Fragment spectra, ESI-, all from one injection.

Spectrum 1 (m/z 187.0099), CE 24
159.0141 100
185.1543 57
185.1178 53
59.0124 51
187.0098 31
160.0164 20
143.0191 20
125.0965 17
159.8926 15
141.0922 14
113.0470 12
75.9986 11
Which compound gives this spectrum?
Losses from the precursor: CO to 159.0141, CO2 to 143.0191. Eluted at 48 s.

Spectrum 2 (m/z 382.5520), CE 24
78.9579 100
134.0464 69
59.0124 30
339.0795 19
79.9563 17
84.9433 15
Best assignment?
Likely multiply charged ion. This ion alone may not settle the call. Eluted at 52 s.

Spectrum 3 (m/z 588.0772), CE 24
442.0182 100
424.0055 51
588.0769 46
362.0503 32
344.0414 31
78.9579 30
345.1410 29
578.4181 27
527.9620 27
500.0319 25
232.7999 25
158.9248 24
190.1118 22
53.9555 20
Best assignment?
Likely GDP-L-fucose, CC1OC(OP(=O)(O)OP(=O)(O)OCC2OC(n3cnc4c(=O)[nH]c(N)nc43)C(O)C2O)C(O)C(O)C1O or a close isomer (C16H25N5O15P2, [M-H]-). Likely class: Purine nucleotides. Eluted at 55 s.
Annotated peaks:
588.0769 C16H24N5O15P2- precursor
442.0182 C10H14N5O11P2- (C6H10O4 lost)
362.0503 C9H17NO12P-
344.0414 C10H11N5O7P-
Structure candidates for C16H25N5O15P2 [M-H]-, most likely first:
GDP-L-fucose, CC1OC(OP(=O)(O)OP(=O)(O)OCC2OC(n3cnc4c(=O)[nH]c(N)nc43)C(O)C2O)C(O)C(O)C1O: 33%
Nc1nc2c(ncn2C2OC(COP(=O)(O)OP(=O)(O)OC3OC(CO)CC(O)C3O)C(O)C2O)c(=O)[nH]1: 4%
Nc1nc2c(ncn2C2OC(COP(=O)(O)OP(=O)(O)OC3CC(O)C(O)C(CO)O3)C(O)C2O)c(=O)[nH]1: 3%
not listed: 60%

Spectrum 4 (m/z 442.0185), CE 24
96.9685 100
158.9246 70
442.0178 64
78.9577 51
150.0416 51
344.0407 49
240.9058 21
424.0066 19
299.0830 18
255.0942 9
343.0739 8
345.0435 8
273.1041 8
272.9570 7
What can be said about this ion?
Likely Guanosine diphosphate, Nc1nc(=O)c2ncn(C3OC(COP(=O)(O)OP(=O)(O)O)C(O)C3O)c2[nH]1 (C10H15N5O11P2, [M-H]-). Eluted at 57 s.

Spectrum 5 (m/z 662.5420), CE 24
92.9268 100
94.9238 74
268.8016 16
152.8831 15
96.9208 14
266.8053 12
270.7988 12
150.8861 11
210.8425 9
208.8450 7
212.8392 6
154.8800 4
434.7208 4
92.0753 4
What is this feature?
Likely inorganic or metal-containing ion. Eluted at 63 s.

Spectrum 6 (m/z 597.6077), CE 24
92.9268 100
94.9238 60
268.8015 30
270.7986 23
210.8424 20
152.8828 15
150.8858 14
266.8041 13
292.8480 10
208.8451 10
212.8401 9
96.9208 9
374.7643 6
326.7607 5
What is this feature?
Likely inorganic or metal-containing ion. The spectrum may be mixed. Eluted at 63 s.

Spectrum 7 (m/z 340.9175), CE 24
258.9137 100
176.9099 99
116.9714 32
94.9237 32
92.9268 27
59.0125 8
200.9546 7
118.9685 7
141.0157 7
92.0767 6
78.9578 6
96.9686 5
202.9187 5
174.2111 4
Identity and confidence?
Likely inorganic or metal-containing ion. Eluted at 74 s.

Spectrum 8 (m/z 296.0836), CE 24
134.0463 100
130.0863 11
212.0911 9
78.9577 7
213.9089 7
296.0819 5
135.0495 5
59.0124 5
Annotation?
Formula candidates: C10H20NO5P2- (32% of fragment height). Eluted at 80 s.

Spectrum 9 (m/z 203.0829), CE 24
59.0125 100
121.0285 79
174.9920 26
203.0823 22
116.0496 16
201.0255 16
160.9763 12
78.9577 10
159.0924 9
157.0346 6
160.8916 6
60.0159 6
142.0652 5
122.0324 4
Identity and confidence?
Best ion formula, uncertain: C11H11N2O2-. The call may need more than this one scan. The spectrum may be mixed. Eluted at 83 s.

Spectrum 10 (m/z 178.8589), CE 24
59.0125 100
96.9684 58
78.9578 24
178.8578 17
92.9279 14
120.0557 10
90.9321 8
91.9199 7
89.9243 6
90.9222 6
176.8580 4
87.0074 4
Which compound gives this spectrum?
Likely inorganic or metal-containing ion. The spectrum may be mixed. Eluted at 128 s.

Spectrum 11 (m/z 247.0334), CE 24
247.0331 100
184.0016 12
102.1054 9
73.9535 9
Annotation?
Best ion formula, uncertain: C12H5F2N2O2-. Eluted at 256 s.

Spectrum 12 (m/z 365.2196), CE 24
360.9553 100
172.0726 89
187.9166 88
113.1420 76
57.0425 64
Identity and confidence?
Best ion formula, uncertain: C17H33O8-. Much of the strong signal is not assigned to this ion. Eluted at 282 s.

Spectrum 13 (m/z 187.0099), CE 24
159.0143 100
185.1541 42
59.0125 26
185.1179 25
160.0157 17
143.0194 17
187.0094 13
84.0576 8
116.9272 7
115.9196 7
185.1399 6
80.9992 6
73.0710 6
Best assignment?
Losses from the precursor: CO to 159.0143, CO2 to 143.0194. Eluted at 318 s.

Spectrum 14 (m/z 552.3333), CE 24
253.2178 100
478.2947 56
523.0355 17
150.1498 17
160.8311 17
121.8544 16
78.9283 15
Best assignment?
Formula candidates: C26H51NO9P- (46% of fragment height). Under C26H51NO9P-: peaks explained: 478.2947 C23H45NO7P-, 253.2178 C16H29O2-. Eluted at 394 s.

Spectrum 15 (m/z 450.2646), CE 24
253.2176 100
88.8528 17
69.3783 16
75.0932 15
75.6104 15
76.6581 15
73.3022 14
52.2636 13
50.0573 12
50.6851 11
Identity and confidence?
Likely the lipid LPE 16:1 (C21H42NO7P, [M-H]-). Much of the strong signal is not assigned to this ion. Eluted at 405 s.

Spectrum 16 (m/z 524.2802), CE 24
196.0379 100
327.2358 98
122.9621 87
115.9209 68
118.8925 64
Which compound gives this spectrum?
Best ion formula, uncertain: C27H43NO7P-. Much of the strong signal is not assigned to this ion. Eluted at 412 s.

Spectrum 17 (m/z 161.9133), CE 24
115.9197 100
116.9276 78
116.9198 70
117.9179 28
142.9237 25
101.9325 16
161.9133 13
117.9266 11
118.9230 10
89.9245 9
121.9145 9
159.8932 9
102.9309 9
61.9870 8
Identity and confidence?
Likely inorganic or metal-containing ion. Eluted at 421 s.

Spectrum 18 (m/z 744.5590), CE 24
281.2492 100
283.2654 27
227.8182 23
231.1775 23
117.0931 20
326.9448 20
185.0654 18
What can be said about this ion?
Likely the lipid PE 36:1 (C41H80NO8P, [M-H]-). Eluted at 426 s.
Annotated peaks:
283.2654 C18H35O2-
281.2492 C18H33O2-
117.0931 C6H13O2-

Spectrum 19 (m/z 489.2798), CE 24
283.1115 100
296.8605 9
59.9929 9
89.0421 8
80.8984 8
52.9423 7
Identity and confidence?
Formula candidates: C28H42O5P- (41% of fragment height). Eluted at 444 s.

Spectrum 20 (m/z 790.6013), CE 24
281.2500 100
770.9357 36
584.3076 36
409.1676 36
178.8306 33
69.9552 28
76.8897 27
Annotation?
Ion formula C43H85NO9P-; adduct and structure open. This scan alone may not settle the call. Much of the strong signal is not assigned to this ion. Eluted at 450 s.

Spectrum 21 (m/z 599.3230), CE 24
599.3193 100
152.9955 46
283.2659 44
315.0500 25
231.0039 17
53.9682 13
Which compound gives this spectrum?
Ion formula C27H52O12P-; adduct and structure open. Eluted at 451 s.

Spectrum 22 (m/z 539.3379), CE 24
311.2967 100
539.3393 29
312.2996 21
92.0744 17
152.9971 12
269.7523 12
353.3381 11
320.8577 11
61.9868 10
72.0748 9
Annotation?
Formula candidates: C26H52O9P- (26% of fragment height). Eluted at 467 s.

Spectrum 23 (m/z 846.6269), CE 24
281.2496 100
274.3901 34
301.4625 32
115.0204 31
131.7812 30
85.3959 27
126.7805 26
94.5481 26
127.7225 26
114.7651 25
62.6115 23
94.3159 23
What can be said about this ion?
Ion formula C46H89NO10P-; adduct and structure open. This scan alone may not settle the call. Much of the strong signal is not assigned to this ion. Eluted at 484 s.

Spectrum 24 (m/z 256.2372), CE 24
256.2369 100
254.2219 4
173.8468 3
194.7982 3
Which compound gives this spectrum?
Best ion formula, uncertain: C16H31O2-. What was isolated is the M+1 isotope of that ion. Eluted at 500 s.

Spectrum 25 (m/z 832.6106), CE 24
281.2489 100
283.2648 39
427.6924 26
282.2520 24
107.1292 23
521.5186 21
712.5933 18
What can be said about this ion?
Likely the lipid PC 36:1 (C44H86NO8P, [M+HCOO]-). Eluted at 505 s.
Annotated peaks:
283.2648 C18H35O2-
281.2489 C18H33O2-

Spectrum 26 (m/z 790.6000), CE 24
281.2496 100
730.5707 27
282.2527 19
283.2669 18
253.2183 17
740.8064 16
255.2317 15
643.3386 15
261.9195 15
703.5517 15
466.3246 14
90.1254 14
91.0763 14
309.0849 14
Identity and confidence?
Likely the lipid PC O-34:1 (C42H84NO7P, [M+HCOO]-). Eluted at 506 s.

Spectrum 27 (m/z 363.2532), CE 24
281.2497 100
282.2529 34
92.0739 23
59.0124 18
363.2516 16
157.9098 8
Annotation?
Best ion formula, uncertain: C22H35O4-. Eluted at 560 s.
Annotated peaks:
363.2516 C22H35O4- precursor
281.2497 C18H33O2- (C4H2O2 lost)

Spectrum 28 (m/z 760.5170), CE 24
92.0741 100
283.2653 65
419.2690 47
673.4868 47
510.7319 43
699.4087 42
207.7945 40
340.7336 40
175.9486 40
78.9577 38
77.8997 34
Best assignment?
Best ion formula, uncertain: C40H75NO10P-. Much of the strong signal is not assigned to this ion. Eluted at 562 s.

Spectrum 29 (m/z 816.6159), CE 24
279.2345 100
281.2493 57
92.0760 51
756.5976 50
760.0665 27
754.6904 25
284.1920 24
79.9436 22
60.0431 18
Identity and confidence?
Tentatively the lipid PC O-36:2 (C44H86NO7P, [M+HCOO]-). Eluted at 601 s.
Annotated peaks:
281.2493 C18H33O2-
279.2345 C18H31O2-

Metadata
Organism or sample type: Homo sapiens
Instrument: Thermo Q Exactive Orbitrap
Run details: strain: THP1; genotype: IFITM3 overexpression; material: cultured cells; group: THP1 Oe-IFITM3; chromatography: Reversed phase; ACQUITY UPLC HSS T3 (150 x 2.1mm,1.8um)
Dataset: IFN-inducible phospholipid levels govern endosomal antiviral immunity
